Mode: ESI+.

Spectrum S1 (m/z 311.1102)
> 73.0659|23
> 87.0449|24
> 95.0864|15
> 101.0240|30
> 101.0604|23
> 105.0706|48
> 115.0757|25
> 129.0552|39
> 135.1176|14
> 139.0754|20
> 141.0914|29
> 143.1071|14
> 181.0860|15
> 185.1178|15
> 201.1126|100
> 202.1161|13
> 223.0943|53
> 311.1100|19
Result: C13H20NaO7+; most likely C13H20O7 as [M+Na]+. No structure assigned. Another ion of the same compound would help confirm this. Confidence 0.74. Observed at 9.0 min.

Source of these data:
Sample origin: Fusarium fujikuroi
MS platform: Q Exactive
Run details: treatment: conditioned medium of R. solanacearum ΔrmyA mutant (no ralsolamycin); medium: high-nitrogen ICI medium (60 mM NH4NO3); material: culture extract
Data set: Fusarium
MassIVE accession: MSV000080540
